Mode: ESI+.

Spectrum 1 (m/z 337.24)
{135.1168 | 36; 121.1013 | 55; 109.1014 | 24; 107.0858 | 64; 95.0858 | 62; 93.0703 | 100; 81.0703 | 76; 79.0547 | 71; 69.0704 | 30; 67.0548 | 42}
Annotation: Low-mass fragments fit 109.1014 C8H13+, 107.0858 C8H11+, 95.0858 C7H11+, 93.0703 C7H9+, 81.0703 C6H9+, 79.0547 C6H7+, 69.0704 C5H9+, 67.0548 C5H7+. RT 303 s.

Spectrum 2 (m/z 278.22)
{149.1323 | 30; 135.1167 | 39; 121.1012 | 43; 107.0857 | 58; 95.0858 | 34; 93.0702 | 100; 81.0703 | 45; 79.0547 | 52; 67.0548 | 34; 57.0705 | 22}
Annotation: Best ion formula, uncertain: C18H29O2+. The selected precursor is its M+1 isotope peak. RT 303 s.

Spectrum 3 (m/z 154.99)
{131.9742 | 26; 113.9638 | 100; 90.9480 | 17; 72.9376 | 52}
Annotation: Likely inorganic or metal-containing ion. RT 303 s.

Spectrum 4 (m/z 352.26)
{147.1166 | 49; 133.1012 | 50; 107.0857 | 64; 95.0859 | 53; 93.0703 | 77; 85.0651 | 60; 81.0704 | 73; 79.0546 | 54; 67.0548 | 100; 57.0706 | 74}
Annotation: Low-mass fragments fit 147.1166 C11H15+, 107.0857 C8H11+, 95.0859 C7H11+, 93.0703 C7H9+, 85.0651 C5H9O+, 81.0704 C6H9+, 79.0546 C6H7+, 67.0548 C5H7+, 57.0706 C4H9+. RT 304 s.

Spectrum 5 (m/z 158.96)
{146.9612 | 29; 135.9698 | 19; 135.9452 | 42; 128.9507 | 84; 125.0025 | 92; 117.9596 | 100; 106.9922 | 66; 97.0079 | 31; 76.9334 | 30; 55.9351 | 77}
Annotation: Likely calcium adduct ion: CaC4H2NO2Na+. RT 304 s.

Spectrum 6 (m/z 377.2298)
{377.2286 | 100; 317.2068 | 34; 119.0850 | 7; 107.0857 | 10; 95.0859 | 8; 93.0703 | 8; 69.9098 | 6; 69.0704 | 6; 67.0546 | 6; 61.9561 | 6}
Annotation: Low-mass fragments fit 119.0850 C9H11+, 107.0857 C8H11+, 95.0859 C7H11+, 93.0703 C7H9+, 69.0704 C5H9+, 67.0546 C5H7+. RT 304 s.

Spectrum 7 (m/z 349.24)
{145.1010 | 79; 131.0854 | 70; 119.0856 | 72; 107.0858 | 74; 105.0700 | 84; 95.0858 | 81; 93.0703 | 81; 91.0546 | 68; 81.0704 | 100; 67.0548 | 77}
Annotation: Low-mass fragments fit 145.1010 C11H13+, 131.0854 C10H11+, 119.0856 C9H11+, 107.0858 C8H11+, 105.0700 C8H9+, 95.0858 C7H11+, 93.0703 C7H9+, 91.0546 C7H7+, 81.0704 C6H9+, 67.0548 C5H7+. RT 305 s.

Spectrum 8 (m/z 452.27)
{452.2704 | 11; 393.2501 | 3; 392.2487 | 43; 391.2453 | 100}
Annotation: C23H40NaO7+; most likely C23H40O7 as [M+Na]+. No structure assigned. The selected precursor is its M+1 isotope peak. RT 305 s.

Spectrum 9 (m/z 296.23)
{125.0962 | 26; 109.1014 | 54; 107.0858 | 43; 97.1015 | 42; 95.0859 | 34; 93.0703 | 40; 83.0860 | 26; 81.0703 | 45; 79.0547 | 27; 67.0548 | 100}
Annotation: A weak lead: FA 18:3;O, C18H30O3, [M+H]+. The selected precursor is its M+1 isotope peak. RT 306 s.

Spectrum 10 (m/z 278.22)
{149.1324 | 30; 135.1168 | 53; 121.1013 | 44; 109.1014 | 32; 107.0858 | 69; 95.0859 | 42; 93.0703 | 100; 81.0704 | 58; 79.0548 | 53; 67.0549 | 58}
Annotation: Best ion formula, uncertain: C18H29O2+. The selected precursor is its M+1 isotope peak. RT 307 s.

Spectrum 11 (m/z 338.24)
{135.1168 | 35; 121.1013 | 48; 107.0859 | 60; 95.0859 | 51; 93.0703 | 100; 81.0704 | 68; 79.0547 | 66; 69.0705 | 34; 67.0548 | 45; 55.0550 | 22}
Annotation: Low-mass fragments fit 107.0859 C8H11+, 95.0859 C7H11+, 93.0703 C7H9+, 81.0704 C6H9+, 79.0547 C6H7+, 69.0705 C5H9+, 67.0548 C5H7+, 55.0550 C4H7+. RT 307 s.

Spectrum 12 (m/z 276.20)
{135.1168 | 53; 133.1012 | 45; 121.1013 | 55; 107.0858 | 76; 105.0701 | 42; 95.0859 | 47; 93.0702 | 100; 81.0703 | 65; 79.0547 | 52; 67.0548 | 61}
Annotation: Low-mass fragments fit 67.0548 C5H7+. RT 308 s.

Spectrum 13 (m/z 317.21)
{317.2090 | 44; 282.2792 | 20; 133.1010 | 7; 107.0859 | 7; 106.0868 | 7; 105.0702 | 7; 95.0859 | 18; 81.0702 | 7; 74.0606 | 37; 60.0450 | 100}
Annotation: Low-mass fragments fit 107.0859 C8H11+, 106.0868 C4H12NO2+, 105.0702 C8H9+, 95.0859 C7H11+, 81.0702 C6H9+, 74.0606 C3H8NO+, 60.0450 C2H6NO+. RT 308 s.

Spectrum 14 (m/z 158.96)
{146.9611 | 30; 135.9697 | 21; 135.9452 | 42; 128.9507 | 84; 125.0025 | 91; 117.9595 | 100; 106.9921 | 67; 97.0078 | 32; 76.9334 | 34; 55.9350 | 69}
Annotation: Likely calcium adduct ion: CaC4H2NO2Na+. RT 309 s.

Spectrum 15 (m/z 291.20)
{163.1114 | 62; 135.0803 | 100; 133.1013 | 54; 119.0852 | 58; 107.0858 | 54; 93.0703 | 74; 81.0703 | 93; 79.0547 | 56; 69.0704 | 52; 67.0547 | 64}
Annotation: Low-mass fragments fit 81.0703 C6H9+, 79.0547 C6H7+, 69.0704 C5H9+, 67.0547 C5H7+. RT 309 s.

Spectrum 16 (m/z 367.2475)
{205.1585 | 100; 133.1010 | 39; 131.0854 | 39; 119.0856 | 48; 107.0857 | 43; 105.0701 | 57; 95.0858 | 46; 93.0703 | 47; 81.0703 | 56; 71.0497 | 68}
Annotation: Low-mass fragments fit 131.0854 C10H11+, 119.0856 C9H11+, 107.0857 C8H11+, 105.0701 C8H9+, 95.0858 C7H11+, 93.0703 C7H9+, 81.0703 C6H9+, 71.0497 C4H7O+. RT 309 s.

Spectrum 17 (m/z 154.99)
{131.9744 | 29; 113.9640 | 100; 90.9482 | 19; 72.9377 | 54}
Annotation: Likely inorganic or metal-containing ion. RT 310 s.

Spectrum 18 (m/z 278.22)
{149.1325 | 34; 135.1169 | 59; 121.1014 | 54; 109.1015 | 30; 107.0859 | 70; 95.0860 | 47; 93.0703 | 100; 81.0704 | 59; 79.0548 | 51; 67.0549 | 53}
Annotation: Composition C18H29O2+; not identified further. Likely class: Fatty Acyls. The selected precursor is its M+1 isotope peak. RT 310 s.

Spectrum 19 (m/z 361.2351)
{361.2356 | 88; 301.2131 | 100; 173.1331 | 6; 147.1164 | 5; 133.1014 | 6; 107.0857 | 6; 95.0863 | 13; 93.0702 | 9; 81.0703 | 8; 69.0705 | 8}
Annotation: Low-mass fragments fit 107.0857 C8H11+, 95.0863 C7H11+, 93.0702 C7H9+, 81.0703 C6H9+, 69.0705 C5H9+. RT 311 s.

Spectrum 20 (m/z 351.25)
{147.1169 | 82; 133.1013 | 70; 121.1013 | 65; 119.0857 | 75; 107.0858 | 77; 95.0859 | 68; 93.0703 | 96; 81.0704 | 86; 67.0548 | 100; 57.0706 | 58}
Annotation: Low-mass fragments fit 147.1169 C11H15+, 119.0857 C9H11+, 107.0858 C8H11+, 95.0859 C7H11+, 93.0703 C7H9+, 81.0704 C6H9+, 67.0548 C5H7+, 57.0706 C4H9+. RT 312 s.

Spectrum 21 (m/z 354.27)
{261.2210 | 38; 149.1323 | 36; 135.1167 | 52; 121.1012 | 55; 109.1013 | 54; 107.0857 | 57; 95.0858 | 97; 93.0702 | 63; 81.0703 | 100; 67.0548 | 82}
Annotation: Low-mass fragments fit 149.1323 C11H17+, 109.1013 C8H13+, 107.0857 C8H11+, 95.0858 C7H11+, 93.0702 C7H9+, 81.0703 C6H9+, 67.0548 C5H7+. RT 313 s.

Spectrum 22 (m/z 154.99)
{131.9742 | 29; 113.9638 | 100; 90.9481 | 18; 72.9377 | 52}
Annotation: Likely inorganic or metal-containing ion. RT 314 s.

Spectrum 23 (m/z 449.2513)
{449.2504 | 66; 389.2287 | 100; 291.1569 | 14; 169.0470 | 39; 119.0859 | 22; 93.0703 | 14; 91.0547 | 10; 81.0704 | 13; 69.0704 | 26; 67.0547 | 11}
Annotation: Low-mass fragments fit 119.0859 C9H11+, 93.0703 C7H9+, 91.0547 C7H7+, 81.0704 C6H9+, 69.0704 C5H9+, 67.0547 C5H7+. RT 314 s.

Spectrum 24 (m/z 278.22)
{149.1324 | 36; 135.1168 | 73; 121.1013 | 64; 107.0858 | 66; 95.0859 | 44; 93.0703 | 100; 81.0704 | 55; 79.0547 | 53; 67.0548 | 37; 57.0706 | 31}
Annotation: Best ion formula, uncertain: C18H29O2+. The selected precursor is its M+1 isotope peak. RT 314 s.

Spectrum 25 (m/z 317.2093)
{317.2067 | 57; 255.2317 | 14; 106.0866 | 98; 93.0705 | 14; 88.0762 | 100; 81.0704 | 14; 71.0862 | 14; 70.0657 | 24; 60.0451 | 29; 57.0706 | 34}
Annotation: Low-mass fragments fit 106.0866 C4H12NO2+, 93.0705 C7H9+, 88.0762 C4H10NO+, 81.0704 C6H9+, 71.0862 C5H11+, 70.0657 C4H8N+, 60.0451 C2H6NO+, 57.0706 C4H9+. RT 315 s.

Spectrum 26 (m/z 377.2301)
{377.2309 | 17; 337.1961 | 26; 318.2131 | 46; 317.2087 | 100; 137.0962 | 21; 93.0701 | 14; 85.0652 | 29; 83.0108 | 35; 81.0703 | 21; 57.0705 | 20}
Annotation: Low-mass fragments fit 137.0962 C9H13O+, 93.0701 C7H9+, 85.0652 C5H9O+, 81.0703 C6H9+, 57.0705 C4H9+. RT 316 s.

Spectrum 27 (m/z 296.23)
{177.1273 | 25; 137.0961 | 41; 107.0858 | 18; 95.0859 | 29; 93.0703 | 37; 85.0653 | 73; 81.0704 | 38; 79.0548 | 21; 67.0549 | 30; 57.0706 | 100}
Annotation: Composition C18H31O3+; not identified further. The selected precursor is its M+1 isotope peak. RT 316 s.

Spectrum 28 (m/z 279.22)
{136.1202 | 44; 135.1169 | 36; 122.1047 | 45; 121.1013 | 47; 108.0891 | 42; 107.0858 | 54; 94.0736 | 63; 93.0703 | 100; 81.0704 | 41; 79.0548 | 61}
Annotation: Low-mass fragments fit 79.0548 C6H7+. RT 316 s.

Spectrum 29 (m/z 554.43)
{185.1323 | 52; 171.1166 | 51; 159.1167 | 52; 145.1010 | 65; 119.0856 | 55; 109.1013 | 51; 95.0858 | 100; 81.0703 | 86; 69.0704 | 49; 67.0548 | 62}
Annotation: Low-mass fragments fit 171.1166 C13H15+, 159.1167 C12H15+, 145.1010 C11H13+, 119.0856 C9H11+, 109.1013 C8H13+, 95.0858 C7H11+, 81.0703 C6H9+, 69.0704 C5H9+, 67.0548 C5H7+. RT 317 s.

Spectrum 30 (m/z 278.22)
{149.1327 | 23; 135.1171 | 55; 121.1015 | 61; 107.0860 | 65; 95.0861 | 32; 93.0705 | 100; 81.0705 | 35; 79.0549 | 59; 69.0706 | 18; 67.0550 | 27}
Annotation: Composition C18H29O2+; not identified further. Likely class: Fatty Acyls. The selected precursor is its M+1 isotope peak. RT 318 s.

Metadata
Species: Euphorbiaceae
MS platform: Q-Exactive Plus
Preparation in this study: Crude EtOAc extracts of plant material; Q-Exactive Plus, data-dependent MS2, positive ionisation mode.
Extract: ethyl acetate
Method: Q-Exactive Plus, ddMS2, positive mode
Material: plant crude extract
Setting: New Caledonia
Dataset: New Caledonian Euphorbiaceae part1
